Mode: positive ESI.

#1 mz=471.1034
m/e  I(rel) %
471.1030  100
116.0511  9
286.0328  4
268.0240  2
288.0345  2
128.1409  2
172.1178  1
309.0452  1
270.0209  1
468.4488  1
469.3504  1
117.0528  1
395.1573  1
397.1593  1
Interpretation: Precursor loses C6H10O5 to 309.0452, C8H13NO5 to 268.0240. Small ions: 128.1409 C8H18N+. Ranked ion formulas (unconfirmed): C14H25N4O10P2+ 0.19. Observed at 33.9 min.

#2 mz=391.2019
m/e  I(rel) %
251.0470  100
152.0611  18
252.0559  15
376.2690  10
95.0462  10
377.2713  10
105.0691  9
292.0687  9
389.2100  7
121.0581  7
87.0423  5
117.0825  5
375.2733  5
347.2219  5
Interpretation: [M+H]+ of C22H31O4P; probably Isodecyl diphenyl phosphate, CC(C)CCCCCCCOP(=O)(Oc1ccccc1)Oc1ccccc1 or a near isomer. Likely class: Organic phosphoric acids and derivatives. Observed at 29.6 min.
Structure candidates for C22H31O4P [M+H]+, most likely first: Isodecyl diphenyl phosphate, CC(C)CCCCCCCOP(=O)(Oc1ccccc1)Oc1ccccc1 0.43; 3,7-dimethyloctyl diphenyl phosphate, CC(C)CCCC(C)CCOP(=O)(Oc1ccccc1)Oc1ccccc1 0.09; decyl diphenyl phosphate, CCCCCCCCCCOP(=O)(Oc1ccccc1)Oc1ccccc1 0.04; other 0.44
Peak formulas, by exact mass: 251.0470 = C12H12O4P+; 105.0691 = C8H9+

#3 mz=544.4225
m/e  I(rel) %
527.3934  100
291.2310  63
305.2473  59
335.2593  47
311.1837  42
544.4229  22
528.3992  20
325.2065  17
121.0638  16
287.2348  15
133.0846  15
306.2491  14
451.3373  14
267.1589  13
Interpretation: Likely formula C30H54O7 ([M+NH4]+, ion C30H58NO7+). Observed at 29.3 min.
Peak formulas, by exact mass: 544.4229 = C30H58NO7+ (precursor); 527.3934 = C30H55O7+; 451.3373 = C27H47O5+; 291.2310 = C19H31O2+; 287.2348 = C20H31O+; 267.1589 = C15H23O4+; 121.0638 = C8H9O+

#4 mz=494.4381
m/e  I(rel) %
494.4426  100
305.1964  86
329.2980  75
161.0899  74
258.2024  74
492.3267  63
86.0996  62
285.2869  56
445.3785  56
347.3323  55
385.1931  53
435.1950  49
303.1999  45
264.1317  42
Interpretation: Small ions: 161.0899 C6H13N2O3+. Observed at 34.6 min.

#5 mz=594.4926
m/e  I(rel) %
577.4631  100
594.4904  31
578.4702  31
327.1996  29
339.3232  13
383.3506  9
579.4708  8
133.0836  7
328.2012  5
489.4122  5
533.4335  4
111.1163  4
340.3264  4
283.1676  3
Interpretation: Tentatively CCCCCCCCC=CCCCCCCCCOCCOCCOCCOCCOCCOCCOCCO or a related isomer (C32H64O8, [M+NH4]+). Observed at 33.1 min.
Structure candidates for C32H64O8 [M+NH4]+, most likely first: CCCCCCCCC=CCCCCCCCCOCCOCCOCCOCCOCCOCCOCCO 0.56; other 0.44
Peak formulas, by exact mass: 594.4904 = C32H68NO8+ (precursor); 577.4631 = C32H65O8+; 533.4335 = C30H61O7+; 489.4122 = C28H57O6+; 327.1996 = C14H31O8+; 111.1163 = C8H15+

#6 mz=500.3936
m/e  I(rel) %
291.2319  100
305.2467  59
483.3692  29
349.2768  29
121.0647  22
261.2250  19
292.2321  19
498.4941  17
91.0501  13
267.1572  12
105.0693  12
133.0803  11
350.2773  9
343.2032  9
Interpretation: Tentative composition C28H54NO6+. Much of the strong signal is not assigned to this ion. Observed at 29.5 min.

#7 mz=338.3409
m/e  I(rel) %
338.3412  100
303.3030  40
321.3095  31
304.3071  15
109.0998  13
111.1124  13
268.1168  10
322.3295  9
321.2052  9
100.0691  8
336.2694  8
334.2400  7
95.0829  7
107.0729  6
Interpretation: Tentative composition C22H44NO+. A better scan would help confirm this. Observed at 34.1 min.

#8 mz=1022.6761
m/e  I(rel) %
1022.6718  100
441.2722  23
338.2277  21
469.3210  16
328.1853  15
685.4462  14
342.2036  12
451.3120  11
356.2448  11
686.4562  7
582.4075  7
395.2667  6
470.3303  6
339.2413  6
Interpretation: [M+H]+ of C52H91N7O13; probably Surfactin B, CC(C)CCCCCCCCC1CC(=O)NC(CCC(=O)O)C(=O)NC(CC(C)C)C(=O)NC(CC(C)C)C(=O)NC(C(C)C)C(=O)NC(CC(=O)O)C(=O)NC(CC(C)C)C(=O)NC(CC(C)C)C(=O)O1 or a near isomer. Likely class: Peptidomimetics. Observed at 30.3 min.
Structure candidates for C52H91N7O13 [M+H]+, most likely first: CCC(C)C1NC(=O)C(CC(C)C)NC(=O)C(CC(=O)O)NC(=O)C(C(C)C)NC(=O)C(CC(C)C)NC(=O)C(CC(C)C)NC(=O)C(CCC(=O)O)NC(=O)CC(CCCCCCCCC(C)C)OC1=O 0.09; Surfactin B, CC(C)CCCCCCCCC1CC(=O)NC(CCC(=O)O)C(=O)NC(CC(C)C)C(=O)NC(CC(C)C)C(=O)NC(C(C)C)C(=O)NC(CC(=O)O)C(=O)NC(CC(C)C)C(=O)NC(CC(C)C)C(=O)O1 0.07; Surfactin, CCCCCCCCCCCC1CC(=O)NC(CCC(=O)O)C(=O)NC(CC(C)C)C(=O)NC(CC(C)C)C(=O)NC(C(C)C)C(=O)NC(CC(=O)O)C(=O)NC(CC(C)C)C(=O)NC(CC(C)C)C(=O)O1 0.03; other 0.81

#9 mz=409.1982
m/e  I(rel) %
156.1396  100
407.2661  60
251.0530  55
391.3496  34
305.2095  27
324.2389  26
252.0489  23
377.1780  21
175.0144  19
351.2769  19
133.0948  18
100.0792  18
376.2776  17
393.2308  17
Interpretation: Small ions: 133.0948 C5H13N2O2+. Observed at 30.1 min.

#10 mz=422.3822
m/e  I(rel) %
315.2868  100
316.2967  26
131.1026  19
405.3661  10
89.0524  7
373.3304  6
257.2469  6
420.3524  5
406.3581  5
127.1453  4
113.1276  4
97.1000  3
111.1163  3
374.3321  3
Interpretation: Likely formula C23H48O5 ([M+NH4]+, ion C23H52NO5+). Much of the strong signal is not assigned to this ion. Observed at 32.6 min.

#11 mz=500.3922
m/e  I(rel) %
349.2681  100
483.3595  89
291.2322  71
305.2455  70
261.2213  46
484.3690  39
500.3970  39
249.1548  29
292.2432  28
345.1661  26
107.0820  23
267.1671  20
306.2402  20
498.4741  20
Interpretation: Precursor loses NH3 to 483.3595. Observed at 29.1 min.

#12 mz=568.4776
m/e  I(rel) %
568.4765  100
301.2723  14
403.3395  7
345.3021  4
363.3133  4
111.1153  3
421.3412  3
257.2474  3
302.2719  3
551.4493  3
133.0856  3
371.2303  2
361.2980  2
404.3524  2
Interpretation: Tentative composition C30H66NO8+. Likely class: Organooxygen compounds. Observed at 32.8 min.
Peak formulas, by exact mass: 568.4765 = C30H66NO8+ (precursor); 551.4493 = C30H63O8+; 301.2723 = C18H37O3+; 257.2474 = C16H33O2+; 111.1153 = C8H15+

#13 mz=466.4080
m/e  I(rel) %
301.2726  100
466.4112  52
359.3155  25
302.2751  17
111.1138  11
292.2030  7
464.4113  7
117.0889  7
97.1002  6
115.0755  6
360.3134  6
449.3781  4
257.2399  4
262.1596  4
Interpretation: Likely formula C25H52O6 ([M+NH4]+, ion C25H56NO6+). Much of the strong signal is not assigned to this ion. Observed at 32.2 min.

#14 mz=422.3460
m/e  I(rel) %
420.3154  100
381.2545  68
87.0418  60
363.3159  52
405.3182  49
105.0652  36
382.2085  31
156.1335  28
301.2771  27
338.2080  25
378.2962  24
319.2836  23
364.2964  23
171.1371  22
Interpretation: Precursor loses NH3 to 405.3182. Small ions: 87.0418 C4H7O2+. Observed at 30.1 min.

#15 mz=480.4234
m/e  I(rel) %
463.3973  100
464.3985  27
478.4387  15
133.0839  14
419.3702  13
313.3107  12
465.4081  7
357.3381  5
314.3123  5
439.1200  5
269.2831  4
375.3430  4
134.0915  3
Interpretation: Tentatively 2-[2-[2-[2-(2-hexadecoxyethoxy)ethoxy]ethoxy]ethoxy]ethanol, CCCCCCCCCCCCCCCCOCCOCCOCCOCCOCCO or a related isomer (C26H54O6, [M+NH4]+). Likely class: Organooxygen compounds. Observed at 33.1 min.
Structure candidates for C26H54O6 [M+NH4]+, most likely first: 2-[2-[2-[2-(2-hexadecoxyethoxy)ethoxy]ethoxy]ethoxy]ethanol, CCCCCCCCCCCCCCCCOCCOCCOCCOCCOCCO 0.52; other 0.48
Peak formulas, by exact mass: 463.3973 = C26H55O6+; 419.3702 = C24H51O5+

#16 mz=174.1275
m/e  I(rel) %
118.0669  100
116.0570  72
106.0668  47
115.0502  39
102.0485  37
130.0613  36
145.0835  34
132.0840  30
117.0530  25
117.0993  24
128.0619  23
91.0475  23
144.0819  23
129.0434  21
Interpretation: Likely formula C12H15N ([M+H]+, ion C12H16N+). Much of the strong signal is not assigned to this ion. Observed at 31.5 min.

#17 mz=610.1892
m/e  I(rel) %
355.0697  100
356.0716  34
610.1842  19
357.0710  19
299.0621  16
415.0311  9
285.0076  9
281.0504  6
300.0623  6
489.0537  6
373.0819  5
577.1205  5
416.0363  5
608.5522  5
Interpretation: Likely siloxane background ion. Observed at 29.3 min.

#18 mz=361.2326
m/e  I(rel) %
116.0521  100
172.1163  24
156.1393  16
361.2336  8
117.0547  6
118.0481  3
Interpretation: Tentative composition C18H37N2OS2+. Observed at 29.8 min.
Structure candidates for C18H36N2OS2 [M+H]+, most likely first: CCCCN(CCCC)C(=S)OC(=S)N(CCCC)CCCC (in silico) 0.14; other 0.86
Peak formulas, by exact mass: 361.2336 = C18H37N2OS2+ (precursor); 172.1163 = C9H18NS+; 156.1393 = C9H18NO+; 116.0521 = C5H10NS+

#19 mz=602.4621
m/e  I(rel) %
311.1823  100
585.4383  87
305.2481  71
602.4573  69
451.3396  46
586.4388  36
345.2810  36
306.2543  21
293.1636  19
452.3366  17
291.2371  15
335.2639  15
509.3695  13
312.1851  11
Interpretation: Tentative composition C33H64NO8+. Observed at 29.9 min.
Peak formulas, by exact mass: 602.4573 = C33H64NO8+ (precursor); 585.4383 = C33H61O8+; 311.1823 = C17H27O5+; 305.2481 = C20H33O2+

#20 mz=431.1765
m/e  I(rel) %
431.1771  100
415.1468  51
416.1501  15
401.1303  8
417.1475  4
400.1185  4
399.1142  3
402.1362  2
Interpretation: Tentatively CC(C)(C)c1ccc2oc(-c3ccc(-c4nc5cc(C(C)(C)C)ccc5o4)s3)nc2c1 (C26H26N2O2S, [M+H]+). Likely class: Benzoxazoles. Observed at 34.6 min.
Structure candidates for C26H26N2O2S [M+H]+, most likely first: CC(C)(C)c1ccc2oc(-c3ccc(-c4nc5cc(C(C)(C)C)ccc5o4)s3)nc2c1 0.58; CC1(C)CCN2CCC(C)(C)c3c2c1cc1cc(-c2nc4ccccc4s2)c(=O)oc31 0.05; other 0.37
Peak formulas, by exact mass: 431.1771 = C26H27N2O2S+ (precursor); 415.1468 = C25H23N2O2S+; 401.1303 = C24H21N2O2S+

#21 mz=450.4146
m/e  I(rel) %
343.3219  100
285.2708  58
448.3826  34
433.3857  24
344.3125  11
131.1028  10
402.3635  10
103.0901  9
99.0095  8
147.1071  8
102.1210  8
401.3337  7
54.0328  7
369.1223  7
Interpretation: Precursor loses NH3 to 433.3857. Small ions: 54.0328 C3H4N+. Observed at 35.0 min.

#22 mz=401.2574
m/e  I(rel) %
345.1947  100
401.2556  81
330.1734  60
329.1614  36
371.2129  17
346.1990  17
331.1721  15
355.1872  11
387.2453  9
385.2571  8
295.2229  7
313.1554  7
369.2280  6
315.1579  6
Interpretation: Tentative composition C27H33N2O+. Observed at 30.6 min.
Peak formulas, by exact mass: 401.2556 = C27H33N2O+ (precursor); 387.2453 = C26H31N2O+; 371.2129 = C25H27N2O+; 369.2280 = C26H29N2+; 345.1947 = C23H25N2O+; 329.1614 = C22H21N2O+; 313.1554 = C23H21O+

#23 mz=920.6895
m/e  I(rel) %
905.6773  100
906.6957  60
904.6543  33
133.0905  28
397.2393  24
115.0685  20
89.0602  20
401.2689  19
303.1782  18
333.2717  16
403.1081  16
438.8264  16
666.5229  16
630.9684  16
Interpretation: Small ions: 89.0602 C4H9O2+. Commonly read as 89.0602 (polyethylene glycol unit), though other structures fit. Observed at 32.5 min.

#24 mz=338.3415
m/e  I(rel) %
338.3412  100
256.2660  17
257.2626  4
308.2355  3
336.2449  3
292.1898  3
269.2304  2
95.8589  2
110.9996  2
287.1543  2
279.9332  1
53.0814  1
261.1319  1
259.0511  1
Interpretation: Ion formula C22H44NO+; adduct and structure open. A better scan would help confirm this. Observed at 33.4 min.

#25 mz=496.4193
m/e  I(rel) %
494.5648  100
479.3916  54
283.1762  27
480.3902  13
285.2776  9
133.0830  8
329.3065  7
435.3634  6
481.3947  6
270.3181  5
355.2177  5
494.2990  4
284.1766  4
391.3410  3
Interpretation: Likely formula C26H54O7 ([M+NH4]+, ion C26H58NO7+). Observed at 30.6 min.

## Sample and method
Organism: Bacteria (unidentified marine isolate)
MS platform: micrOTOF-Q II
Insecticidal activity class: C
Extract: ethyl acetate
Method: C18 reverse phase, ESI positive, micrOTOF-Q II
Medium: A1 liquid medium
Material: bacterial culture extract
Project: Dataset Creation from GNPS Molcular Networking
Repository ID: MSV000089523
